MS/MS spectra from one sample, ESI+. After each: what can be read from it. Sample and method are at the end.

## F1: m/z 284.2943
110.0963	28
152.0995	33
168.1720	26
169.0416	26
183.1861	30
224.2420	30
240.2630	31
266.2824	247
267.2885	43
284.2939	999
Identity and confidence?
Best ion formula, uncertain: C18H38NO+. Retention time: 508 s.

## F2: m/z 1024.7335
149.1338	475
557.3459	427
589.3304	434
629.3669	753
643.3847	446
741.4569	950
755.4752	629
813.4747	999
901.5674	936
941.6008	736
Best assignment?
Not annotated. Retention time: 521 s.

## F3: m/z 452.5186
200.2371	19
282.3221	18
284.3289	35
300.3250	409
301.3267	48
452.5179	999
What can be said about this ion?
Best ion formula, uncertain: C31H66N+. Retention time: 522 s.

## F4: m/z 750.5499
184.0779	6
320.2558	6	C18H35NNaO2+
354.4129	7
570.5091	7	C34H68NO5+
588.4950	5	C35H67NNaO4+
750.5496	999	C41H77NNaO9+ precursor
Identity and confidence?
Probably HexCer 35:2;O3, C41H77NO9, as [M+Na]+. This ion alone may not settle the call. Estimated probability 0.87. Retention time: 526 s.

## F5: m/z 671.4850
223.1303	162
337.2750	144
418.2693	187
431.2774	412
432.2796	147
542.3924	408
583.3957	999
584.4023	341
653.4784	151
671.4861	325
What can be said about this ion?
Tentative formulas, best first: C36H67N2O9+ (88% of fragment height). If right, neutral C36H66N2O9, [M+H]+. Assuming C36H67N2O9+: main product ions: 653.4784 C36H65N2O8+, 583.3957 C31H55N2O8+, 431.2774 C21H39N2O7+, 337.2750 C21H37O3+, 223.1303 C8H19N2O5+. Losses from the precursor: H2O to 653.4784. Retention time: 533 s.

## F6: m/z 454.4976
282.3102	46
300.3255	999	C19H42NO+
301.3279	173
452.5180	285
Which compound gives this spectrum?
Best ion formula, uncertain: C30H64NO+. Estimated probability 0.81. Retention time: 533 s.

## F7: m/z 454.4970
282.3137	47
300.3259	999	C19H42NO+
301.3288	224
302.3313	42
452.5160	270
Identity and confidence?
Best ion formula, uncertain: C30H64NO+. Estimated probability 0.81. Retention time: 536 s.

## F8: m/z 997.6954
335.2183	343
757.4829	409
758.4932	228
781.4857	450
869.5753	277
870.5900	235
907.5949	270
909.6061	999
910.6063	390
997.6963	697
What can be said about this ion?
No annotation. Retention time: 537 s.

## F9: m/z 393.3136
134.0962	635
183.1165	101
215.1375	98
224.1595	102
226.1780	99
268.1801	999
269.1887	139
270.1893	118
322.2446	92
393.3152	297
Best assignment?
Low-mass fragments fit 134.0962 C9H12N+. Retention time: 540 s.

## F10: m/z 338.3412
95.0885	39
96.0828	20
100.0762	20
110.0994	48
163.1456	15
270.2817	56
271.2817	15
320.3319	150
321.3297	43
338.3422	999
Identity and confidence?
Best ion formula, uncertain: C22H44NO+. This scan alone may not settle the call. Retention time: 543 s.

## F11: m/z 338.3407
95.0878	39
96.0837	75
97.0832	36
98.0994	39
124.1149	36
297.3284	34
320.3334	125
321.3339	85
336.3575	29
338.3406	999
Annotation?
Best ion formula, uncertain: C22H44NO+. Retention time: 545 s.

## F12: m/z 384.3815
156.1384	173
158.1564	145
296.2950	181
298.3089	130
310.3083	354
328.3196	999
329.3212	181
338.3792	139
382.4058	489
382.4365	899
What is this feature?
Best ion formula, uncertain: C24H50NO2+. This scan alone may not settle the call. Retention time: 547 s.

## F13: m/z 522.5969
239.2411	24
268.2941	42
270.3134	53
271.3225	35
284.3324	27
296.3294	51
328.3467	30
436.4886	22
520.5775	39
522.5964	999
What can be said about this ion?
Best ion formula, uncertain: C36H76N+. Retention time: 547 s.

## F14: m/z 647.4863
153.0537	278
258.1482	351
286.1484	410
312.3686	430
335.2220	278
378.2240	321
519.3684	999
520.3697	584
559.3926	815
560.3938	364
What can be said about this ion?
No confident match or formula. Retention time: 550 s.

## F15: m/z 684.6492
252.2711	113
264.2677	442	C18H34N+
265.2529	218	C18H33O+
282.2793	999	C18H36NO+
283.2812	243
300.2883	414
301.2922	77
648.6229	86
666.6386	340	C42H84NO4+
667.6441	174
What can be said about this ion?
A weak lead: Cer 42:0;O4, C42H85NO5, [M+H]+. Estimated probability 0.53. Retention time: 552 s.

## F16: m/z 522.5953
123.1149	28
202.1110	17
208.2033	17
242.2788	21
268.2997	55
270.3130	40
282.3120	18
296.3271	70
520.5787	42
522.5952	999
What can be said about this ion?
Best ion formula, uncertain: C36H76N+. Retention time: 553 s.

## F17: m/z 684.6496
252.2693	85	C17H34N+
264.2680	381	C18H34N+
265.2513	153
282.2783	999	C18H36NO+
283.2822	190
300.2895	427	C18H38NO2+
301.2939	84
648.6250	138
666.6397	324	C42H84NO4+
667.6418	105
Identity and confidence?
A weak lead: Cer 42:0;O4, C42H85NO5, [M+H]+. Estimated probability 0.53. Retention time: 553 s.

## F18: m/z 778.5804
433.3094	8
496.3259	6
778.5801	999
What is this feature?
Ion formula C43H81NNaO9+; adduct and structure open. This ion alone may not settle the call. Retention time: 555 s.

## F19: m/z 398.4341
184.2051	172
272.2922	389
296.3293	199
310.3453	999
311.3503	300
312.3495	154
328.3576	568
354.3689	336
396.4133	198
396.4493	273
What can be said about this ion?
No confident match or formula. Retention time: 557 s.

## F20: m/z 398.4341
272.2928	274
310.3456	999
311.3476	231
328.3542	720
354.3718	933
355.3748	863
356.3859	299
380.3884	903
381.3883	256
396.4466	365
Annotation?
Not annotated. Retention time: 558 s.

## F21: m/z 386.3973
282.3143	788
283.3177	140
284.3306	899	C19H42N+
285.3332	200
296.3341	31
300.3256	999	C19H42NO+
301.3280	141
338.3780	76	C23H48N+
368.3872	268	C24H50NO+
386.3995	47	C24H52NO2+ precursor
Best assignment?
Likely formula C24H51NO2 ([M+H]+, ion C24H52NO2+). Estimated probability 0.72. Retention time: 562 s.

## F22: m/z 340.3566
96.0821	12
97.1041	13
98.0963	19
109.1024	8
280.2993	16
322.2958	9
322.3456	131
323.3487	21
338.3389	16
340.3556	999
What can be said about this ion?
Tentative formulas, best first: C22H46NO+ (29% of fragment height). If right, neutral C22H45NO, [M+H]+. Assuming C22H46NO+: fragment formulas: 322.3456 C22H44N+, 280.2993 C19H38N+, 98.0963 C6H12N+. Retention time: 563 s.

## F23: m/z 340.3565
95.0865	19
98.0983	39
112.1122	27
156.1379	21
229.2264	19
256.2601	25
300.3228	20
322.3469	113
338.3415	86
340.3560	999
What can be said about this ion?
Ion formula C22H46NO+; adduct and structure open. Retention time: 565 s.

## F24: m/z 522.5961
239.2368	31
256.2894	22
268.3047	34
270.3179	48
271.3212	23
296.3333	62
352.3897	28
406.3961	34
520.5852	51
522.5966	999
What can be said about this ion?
Ion formula C36H76N+; adduct and structure open. Retention time: 565 s.

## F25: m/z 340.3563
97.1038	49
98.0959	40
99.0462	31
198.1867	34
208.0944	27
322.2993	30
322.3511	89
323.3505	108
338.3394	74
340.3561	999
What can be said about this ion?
Ion formula C22H46NO+; adduct and structure open. This scan alone may not settle the call. Retention time: 566 s.

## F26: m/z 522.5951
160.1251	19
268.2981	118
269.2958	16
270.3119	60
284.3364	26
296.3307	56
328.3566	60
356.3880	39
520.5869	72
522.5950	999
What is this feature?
Best ion formula, uncertain: C36H76N+. Retention time: 569 s.

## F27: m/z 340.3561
95.0883	11
98.0996	26
111.1174	8	C8H15+
158.1506	8
186.1831	11
256.2655	12
266.2845	10	C18H36N+
322.3469	155	C22H44N+
323.3515	52
340.3559	999	C22H46NO+ precursor
Annotation?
Likely formula C22H45NO ([M+H]+, ion C22H46NO+). Estimated probability 0.88. Retention time: 570 s.
Possible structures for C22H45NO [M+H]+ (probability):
- 2-[[(Z)-icos-11-enyl]amino]ethanol, CCCCCCCCC=CCCCCCCCCCCNCCO 0.28
- 3-(nonadec-1-enylamino)propan-1-ol, CCCCCCCCCCCCCCCCCC=CNCCCO 0.06
- CCCCCCCCCCCCCCCCC1CCC(O)C(C)N1 (in silico) 0.03
- something else 0.63

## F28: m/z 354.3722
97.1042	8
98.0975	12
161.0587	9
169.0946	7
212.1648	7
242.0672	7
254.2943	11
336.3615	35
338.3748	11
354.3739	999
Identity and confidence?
Best ion formula, uncertain: C23H48NO+. Retention time: 574 s.

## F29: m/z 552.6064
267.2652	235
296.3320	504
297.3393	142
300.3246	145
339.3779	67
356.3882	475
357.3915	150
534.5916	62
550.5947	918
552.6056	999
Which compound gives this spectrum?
Best ion formula, uncertain: C37H78NO+. This scan alone may not settle the call. Retention time: 579 s.

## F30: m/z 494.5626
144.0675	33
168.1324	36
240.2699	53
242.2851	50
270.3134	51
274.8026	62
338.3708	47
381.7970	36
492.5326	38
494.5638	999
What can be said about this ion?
Best ion formula, uncertain: C34H72N+. This scan alone may not settle the call. Retention time: 580 s.

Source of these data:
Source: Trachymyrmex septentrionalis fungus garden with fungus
Mass spectrometer: maXis
This injection: method: C18 reverse phase, ESI positive, maXis Q-TOF; material: fungus garden; strain: JKS1884; extract: dichloromethane-methanol 2:1
Title: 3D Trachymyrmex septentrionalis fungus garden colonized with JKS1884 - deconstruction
